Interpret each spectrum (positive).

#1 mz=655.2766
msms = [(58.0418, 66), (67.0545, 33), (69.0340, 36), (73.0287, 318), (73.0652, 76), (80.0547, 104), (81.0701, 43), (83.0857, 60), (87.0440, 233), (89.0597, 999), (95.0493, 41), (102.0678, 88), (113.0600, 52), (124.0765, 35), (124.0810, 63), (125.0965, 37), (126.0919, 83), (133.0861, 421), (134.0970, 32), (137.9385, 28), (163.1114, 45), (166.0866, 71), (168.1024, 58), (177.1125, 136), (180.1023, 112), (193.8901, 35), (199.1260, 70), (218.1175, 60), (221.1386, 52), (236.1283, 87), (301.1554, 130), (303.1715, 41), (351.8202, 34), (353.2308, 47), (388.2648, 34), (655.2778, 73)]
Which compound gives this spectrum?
Fragments with one fitting formula: 168.1024 C9H14NO2+, 166.0866 C9H12NO2+, 133.0861 C6H13O3+, 126.0919 C7H12NO+, 113.0600 C6H9O2+, 89.0597 C4H9O2+, 87.0440 C4H7O2+, 83.0857 C6H11+, 73.0652 C4H9O+, 73.0287 C3H5O2+. Possible markers: 133.0861 (polyethylene glycol unit), 89.0597 (polyethylene glycol unit). Formula candidates: C36H39N4O8+ 0.24. It comes off at 249 s.

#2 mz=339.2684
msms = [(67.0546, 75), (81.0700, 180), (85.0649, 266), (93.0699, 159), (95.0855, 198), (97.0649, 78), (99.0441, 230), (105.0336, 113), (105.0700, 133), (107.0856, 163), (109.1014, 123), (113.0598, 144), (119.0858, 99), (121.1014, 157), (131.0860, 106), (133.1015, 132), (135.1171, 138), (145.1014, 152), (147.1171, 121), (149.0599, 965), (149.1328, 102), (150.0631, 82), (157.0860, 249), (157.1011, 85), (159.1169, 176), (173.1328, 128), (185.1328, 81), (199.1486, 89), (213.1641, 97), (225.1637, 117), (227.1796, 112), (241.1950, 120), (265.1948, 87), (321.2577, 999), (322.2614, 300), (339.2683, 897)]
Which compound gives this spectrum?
Neutral losses: H2O to 321.2577. Fragments with one fitting formula: 173.1328 C13H17+, 159.1169 C12H15+, 157.1011 C12H13+, 149.1328 C11H17+, 147.1171 C11H15+, 145.1014 C11H13+, 135.1171 C10H15+, 133.1015 C10H13+, 131.0860 C10H11+, 121.1014 C9H13+, 119.0858 C9H11+, 113.0598 C6H9O2+, 109.1014 C8H13+, 107.0856 C8H11+, 105.0700 C8H9+, 99.0441 C5H7O2+, 97.0649 C6H9O+, 95.0855 C7H11+, 93.0699 C7H9+, 85.0649 C5H9O+, 81.0700 C6H9+, 67.0546 C5H7+. It comes off at 252 s.

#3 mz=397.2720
msms = [(69.0702, 30, "C5H9+"), (81.0701, 87, "C6H9+"), (83.0856, 24, "C6H11+"), (85.0648, 32, "C5H9O+"), (89.0596, 23), (91.8889, 29), (93.0699, 49, "C7H9+"), (95.0856, 59, "C7H11+"), (99.0804, 39, "C6H11O+"), (105.0700, 31, "C8H9+"), (107.0856, 49, "C8H11+"), (109.1013, 52, "C8H13+"), (119.0857, 36, "C9H11+"), (121.1014, 44, "C9H13+"), (125.0964, 37, "C8H13O+"), (131.0857, 32, "C10H11+"), (133.1015, 38, "C10H13+"), (135.0807, 27, "C9H11O+"), (135.1173, 44, "C10H15+"), (145.1015, 31, "C11H13+"), (147.1170, 47, "C11H15+"), (149.1327, 38, "C11H17+"), (155.1067, 22, "C9H15O2+"), (159.1168, 34, "C12H15+"), (161.1326, 25, "C12H17+"), (173.1327, 23, "C13H17+"), (175.1484, 38, "C13H19+"), (180.1022, 34), (195.1386, 35, "C12H19O2+"), (215.1796, 23, "C16H23+ (loss of C8H15NaO3)"), (221.1532, 23, "C14H21O2+ (loss of C10H17NaO)"), (321.2577, 32, "C24H33+ (loss of H5NaO3)"), (327.2323, 23, "C22H31O2+ (loss of C2H7NaO)"), (339.2679, 58, "C24H35O+ (loss of H3NaO2)"), (357.2788, 142, "C24H37O2+ (loss of HNaO)"), (397.2714, 999, "C24H38NaO3+ precursor")]
Identity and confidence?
Best ion formula, uncertain: C24H38NaO3+. This ion alone may not settle the call. It comes off at 253 s.

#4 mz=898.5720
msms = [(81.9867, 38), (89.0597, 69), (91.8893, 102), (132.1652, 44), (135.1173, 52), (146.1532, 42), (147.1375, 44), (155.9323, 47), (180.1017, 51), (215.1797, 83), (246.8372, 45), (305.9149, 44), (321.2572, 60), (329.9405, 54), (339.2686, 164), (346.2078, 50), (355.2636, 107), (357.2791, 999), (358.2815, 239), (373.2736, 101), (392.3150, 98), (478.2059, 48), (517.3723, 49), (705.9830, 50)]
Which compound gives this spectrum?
Fragments with one fitting formula: 135.1173 C10H15+, 89.0597 C4H9O2+. It comes off at 253 s.

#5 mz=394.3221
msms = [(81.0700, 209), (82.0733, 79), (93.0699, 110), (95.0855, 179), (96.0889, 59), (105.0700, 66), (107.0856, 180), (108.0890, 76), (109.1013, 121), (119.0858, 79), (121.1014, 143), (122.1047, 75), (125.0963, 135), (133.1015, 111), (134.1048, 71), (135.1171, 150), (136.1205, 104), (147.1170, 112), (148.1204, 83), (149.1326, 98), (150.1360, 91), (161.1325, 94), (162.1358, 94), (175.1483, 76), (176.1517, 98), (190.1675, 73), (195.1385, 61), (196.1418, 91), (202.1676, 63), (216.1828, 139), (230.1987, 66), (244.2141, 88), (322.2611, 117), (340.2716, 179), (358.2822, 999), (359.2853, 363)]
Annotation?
Fragments with one fitting formula: 161.1325 C12H17+, 149.1326 C11H17+, 147.1170 C11H15+, 135.1171 C10H15+, 133.1015 C10H13+, 125.0963 C8H13O+, 121.1014 C9H13+, 119.0858 C9H11+, 109.1013 C8H13+, 107.0856 C8H11+, 105.0700 C8H9+, 95.0855 C7H11+, 93.0699 C7H9+, 81.0700 C6H9+. It comes off at 253 s.

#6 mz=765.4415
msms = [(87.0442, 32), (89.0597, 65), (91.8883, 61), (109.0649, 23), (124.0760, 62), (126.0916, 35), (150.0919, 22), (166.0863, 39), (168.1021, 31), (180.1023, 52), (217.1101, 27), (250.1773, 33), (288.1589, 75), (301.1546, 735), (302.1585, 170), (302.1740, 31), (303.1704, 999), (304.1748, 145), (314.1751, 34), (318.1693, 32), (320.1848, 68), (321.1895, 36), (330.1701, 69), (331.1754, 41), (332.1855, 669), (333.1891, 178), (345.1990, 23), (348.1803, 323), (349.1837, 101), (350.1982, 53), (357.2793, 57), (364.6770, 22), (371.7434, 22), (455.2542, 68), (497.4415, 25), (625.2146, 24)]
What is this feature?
Fragments with one fitting formula: 124.0760 C7H10NO+, 89.0597 C4H9O2+. It comes off at 254 s.

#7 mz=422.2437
msms = [(67.0545, 56, "C5H7+"), (81.0701, 132, "C6H9+"), (89.0597, 69), (93.0698, 49, "C7H9+"), (95.0855, 125, "C7H11+"), (99.0806, 50, "C6H11O+"), (105.0699, 53, "C8H9+"), (107.0856, 98, "C8H11+"), (109.1013, 87, "C8H13+"), (119.0857, 52, "C9H11+"), (121.1013, 57, "C9H13+"), (130.0655, 999, "C9H8N+"), (131.0687, 49), (131.0855, 48, "C10H11+"), (133.1014, 90, "C10H13+"), (135.1172, 60, "C10H15+"), (145.1014, 60, "C11H13+"), (147.1170, 57, "C11H15+"), (159.1169, 83, "C12H15+"), (165.0912, 66, "C10H13O2+"), (168.1020, 491, "C9H14NO2+"), (169.1055, 61), (171.1169, 66, "C13H15+"), (180.1022, 268, "C10H14NO2+"), (197.1326, 50, "C15H17+"), (199.1489, 51, "C15H19+"), (211.0947, 148, "C9H13N3O3+•"), (233.1145, 261), (234.1181, 55), (293.1857, 248, "C16H25N2O3+ (loss of C9H7N)"), (294.1892, 61), (335.2358, 61), (353.2478, 236, "C22H31N3O+•"), (369.2407, 49), (371.2581, 506), (387.2537, 88)]
What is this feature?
Best ion formula, uncertain: C25H32N3O3+. It comes off at 256 s.

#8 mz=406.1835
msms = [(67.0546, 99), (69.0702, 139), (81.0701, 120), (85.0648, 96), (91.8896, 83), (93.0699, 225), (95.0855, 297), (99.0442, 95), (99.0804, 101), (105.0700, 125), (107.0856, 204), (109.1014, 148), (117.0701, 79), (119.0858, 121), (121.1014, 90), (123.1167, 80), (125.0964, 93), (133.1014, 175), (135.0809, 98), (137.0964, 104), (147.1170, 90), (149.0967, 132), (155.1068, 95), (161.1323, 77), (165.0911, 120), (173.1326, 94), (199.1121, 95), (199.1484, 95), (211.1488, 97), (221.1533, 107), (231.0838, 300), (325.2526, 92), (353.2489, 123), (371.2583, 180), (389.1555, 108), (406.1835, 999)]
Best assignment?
Fragments with one fitting formula: 173.1326 C13H17+, 161.1323 C12H17+, 155.1068 C9H15O2+, 149.0967 C10H13O+, 147.1170 C11H15+, 137.0964 C9H13O+, 135.0809 C9H11O+, 133.1014 C10H13+, 125.0964 C8H13O+, 123.1167 C9H15+, 121.1014 C9H13+, 119.0858 C9H11+, 117.0701 C9H9+, 109.1014 C8H13+, 107.0856 C8H11+, 105.0700 C8H9+, 99.0804 C6H11O+, 99.0442 C5H7O2+, 95.0855 C7H11+, 93.0699 C7H9+, 85.0648 C5H9O+, 81.0701 C6H9+, 69.0702 C5H9+, 67.0546 C5H7+. Formula candidates: C19H29NNaO7+ 0.27; C17H32N3O4S2+ 0.22. It comes off at 260 s.

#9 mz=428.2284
msms = [(69.0702, 66, "C5H9+"), (81.0700, 112, "C6H9+"), (83.0493, 57, "C5H7O+"), (85.0648, 55, "C5H9O+"), (87.0442, 54, "C4H7O2+"), (89.0598, 155, "C4H9O2+"), (91.8892, 59), (93.0699, 135, "C7H9+"), (95.0855, 110, "C7H11+"), (99.0441, 93, "C5H7O2+"), (103.0391, 85, "C4H7O3+"), (107.0858, 127, "C8H11+"), (109.0650, 122, "C7H9O+"), (109.1013, 67, "C8H13+"), (111.0806, 57, "C7H11O+"), (119.0858, 94, "C9H11+"), (121.1012, 59, "C9H13+"), (123.0805, 53, "C8H11O+"), (125.0967, 67, "C8H13O+"), (133.0863, 96, "C6H13O3+"), (133.1014, 75, "C10H13+"), (135.1171, 82, "C10H15+"), (147.1170, 67, "C11H15+"), (149.0962, 69, "C10H13O+"), (149.1326, 67, "C11H17+"), (165.0910, 81, "C10H13O2+"), (176.1072, 999, "C11H14NO+"), (177.1105, 135), (177.1277, 53, "C12H17O+"), (191.1067, 62, "C12H15O2+"), (210.2220, 114, "C14H28N+"), (245.0477, 71), (256.2272, 340, "C15H30NO2+ (loss of C6H4O6)"), (257.2298, 55), (286.2007, 129), (375.2533, 62)]
Best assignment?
Best ion formula, uncertain: C21H34NO8+. It comes off at 261 s.

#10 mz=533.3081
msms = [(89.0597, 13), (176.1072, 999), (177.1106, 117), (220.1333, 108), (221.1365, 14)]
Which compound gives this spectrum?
Unassigned. It comes off at 261 s.

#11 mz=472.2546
msms = [(55.0547, 56, "C4H7+"), (67.0545, 45, "C5H7+"), (69.0702, 81, "C5H9+"), (73.0286, 125, "C3H5O2+"), (80.0546, 55), (81.0700, 95, "C6H9+"), (87.0442, 96, "C4H7O2+"), (89.0597, 440, "C4H9O2+"), (93.0698, 110, "C7H9+"), (95.0855, 121, "C7H11+"), (97.0649, 54, "C6H9O+"), (103.0391, 110, "C4H7O3+"), (105.0701, 70, "C8H9+"), (107.0856, 90, "C8H11+"), (109.1012, 54, "C8H13+"), (111.0805, 45, "C7H11O+"), (112.1122, 120, "C7H14N+"), (119.0859, 68, "C9H11+"), (121.1014, 76, "C9H13+"), (123.0806, 68, "C8H11O+"), (125.0962, 48, "C8H13O+"), (133.0861, 189, "C6H13O3+"), (133.1016, 56, "C10H13+"), (135.1172, 49, "C10H15+"), (145.1012, 58, "C11H13+"), (159.1169, 52, "C12H15+"), (163.1478, 47, "C12H19+"), (165.0912, 274, "C10H13O2+"), (175.1482, 50, "C13H19+"), (176.1072, 999, "C11H14NO+"), (177.1115, 148), (180.1026, 58, "C10H14NO2+"), (220.1334, 73, "C13H18NO2+"), (229.1178, 47), (382.3182, 44), (391.1861, 60)]
What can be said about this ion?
Best ion formula, uncertain: C23H38NO9+. It comes off at 262 s.

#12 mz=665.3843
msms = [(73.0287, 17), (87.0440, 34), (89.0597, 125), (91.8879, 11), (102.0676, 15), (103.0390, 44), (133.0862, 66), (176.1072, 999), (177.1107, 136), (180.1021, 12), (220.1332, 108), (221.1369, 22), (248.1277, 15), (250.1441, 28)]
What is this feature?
Fragments with one fitting formula: 133.0862 C6H13O3+, 89.0597 C4H9O2+. It comes off at 263 s.

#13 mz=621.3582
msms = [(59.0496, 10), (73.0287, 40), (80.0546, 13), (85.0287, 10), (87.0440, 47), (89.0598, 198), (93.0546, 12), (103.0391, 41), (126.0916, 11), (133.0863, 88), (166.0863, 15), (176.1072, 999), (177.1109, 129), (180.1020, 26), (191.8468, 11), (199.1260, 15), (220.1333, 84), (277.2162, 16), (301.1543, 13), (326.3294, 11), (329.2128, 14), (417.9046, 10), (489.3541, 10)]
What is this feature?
Fragments with one fitting formula: 133.0863 C6H13O3+, 89.0598 C4H9O2+. Possible markers: 89.0598 (polyethylene glycol unit). It comes off at 263 s.

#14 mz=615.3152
msms = [(59.0496, 69, "C3H7O+"), (89.0598, 11), (117.0911, 35), (146.0578, 95, "C7H9NNaO+"), (147.0659, 12), (148.0734, 35), (175.1330, 12), (180.1021, 11), (184.0735, 20), (188.0684, 30), (190.0842, 30), (202.0843, 782, "C10H13NNaO2+"), (203.0878, 45), (281.1624, 36), (313.1521, 999), (314.1556, 114), (315.1680, 151, "C16H24N2NaO3+"), (325.1522, 396), (326.1557, 47), (327.1686, 27), (615.3141, 16, "C33H44N4NaO6+ precursor")]
What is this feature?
[M+Na]+ of C33H44N4O6; best candidate, uncertain: Urobilinogen, CCC1=C(C)C(Cc2[nH]c(Cc3[nH]c(CC4NC(=O)C(C)=C4CC)c(C)c3CCC(=O)O)c(CCC(=O)O)c2C)NC1=O. Class: Tetrapyrroles and derivatives. It comes off at 266 s.
Chance of each structure for C33H44N4O6 [M+Na]+: Urobilinogen, CCC1=C(C)C(Cc2[nH]c(Cc3[nH]c(CC4NC(=O)C(C)=C4CC)c(C)c3CCC(=O)O)c(CCC(=O)O)c2C)NC1=O, p=0.56 | CCC1=C(C)C(Cc2[nH]c(Cc3[nH]c(CC4NC(=O)C(CC)=C4C)c(C)c3CCC(=O)O)c(CCC(=O)O)c2C)NC1=O, p=0.16 | none of these, p=0.28

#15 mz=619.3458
msms = [(73.0287, 38), (80.0545, 25), (87.0441, 43, "C4H7O2+"), (89.0597, 105), (91.8876, 16), (102.0676, 35), (125.0963, 17), (133.0862, 49), (146.0581, 16), (148.0056, 11), (148.0735, 206, "C7H11NNaO+"), (149.0768, 27), (177.1125, 23), (180.1024, 17), (184.0737, 31), (190.0846, 23), (199.1253, 17), (201.1437, 13), (202.0843, 999, "C10H13NNaO2+"), (203.0878, 238), (204.0895, 35), (277.2164, 17), (283.1780, 12), (291.1180, 30), (313.1521, 138), (314.1556, 151), (315.1369, 16), (315.1681, 900, "C16H24N2NaO3+"), (316.1713, 183), (317.1746, 36), (325.1530, 38), (326.1554, 45, "C23H20NO+"), (327.1682, 159, "C17H24N2NaO3+"), (328.1712, 35), (466.1982, 14), (579.3180, 12)]
Annotation?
[M+Na]+ of C33H48N4O6; best candidate, uncertain: Stercobilinogen, CCC1C(=O)NC(Cc2[nH]c(Cc3[nH]c(CC4NC(=O)C(C)C4CC)c(C)c3CCC(=O)O)c(CCC(=O)O)c2C)C1C. A better scan would help confirm this. It comes off at 271 s.
Chance of each structure for C33H48N4O6 [M+Na]+: Stercobilinogen, CCC1C(=O)NC(Cc2[nH]c(Cc3[nH]c(CC4NC(=O)C(C)C4CC)c(C)c3CCC(=O)O)c(CCC(=O)O)c2C)C1C, p=0.68 | none of these, p=0.32

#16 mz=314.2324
msms = [(55.0547, 86, "C4H7+"), (60.0448, 100), (67.0546, 431, "C5H7+"), (69.0702, 236, "C5H9+"), (71.0494, 100, "C4H7O+"), (79.0544, 96, "C6H7+"), (81.0700, 800, "C6H9+"), (83.0856, 157, "C6H11+"), (85.0648, 95, "C5H9O+"), (93.0700, 208, "C7H9+"), (95.0855, 999, "C7H11+"), (97.1013, 185, "C7H13+"), (107.0857, 229, "C8H11+"), (109.1013, 661, "C8H13+"), (111.1170, 105, "C8H15+"), (119.0857, 133, "C9H11+ (loss of C8H21NO4)"), (121.1014, 322, "C9H13+ (loss of C8H19NO4)"), (123.1170, 379, "C9H15+ (loss of C8H17NO4)"), (131.0859, 88, "C10H11+ (loss of C7H21NO4)"), (133.1015, 166, "C10H13+ (loss of C7H19NO4)"), (135.1171, 240, "C10H15+ (loss of C7H17NO4)"), (137.1328, 127, "C10H17+ (loss of C7H15NO4)"), (139.1120, 96, "C9H15O+ (loss of C8H17NO3)"), (145.1015, 101, "C11H13+ (loss of C6H19NO4)"), (147.1171, 191, "C11H15+ (loss of C6H17NO4)"), (149.0599, 145, "C9H9O2+ (loss of C8H23NO2)"), (149.1327, 118, "C11H17+ (loss of C6H15NO4)"), (161.1326, 185, "C12H17+ (loss of C5H15NO4)"), (165.1277, 93, "C11H17O+ (loss of C6H15NO3)"), (173.1327, 105), (243.2106, 140), (261.2213, 318), (279.1960, 136, "C17H27O3+ (loss of H2O + NH3)"), (279.2318, 757), (280.2353, 99), (297.2423, 143)]
Which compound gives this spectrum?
Best ion formula, uncertain: C17H32NO4+. It comes off at 277 s.

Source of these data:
Organism: Homo sapiens
MS platform: Q Exactive
Study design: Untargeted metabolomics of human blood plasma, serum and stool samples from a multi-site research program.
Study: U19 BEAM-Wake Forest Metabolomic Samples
Tags: Serum, Plasma, Fecal
MassIVE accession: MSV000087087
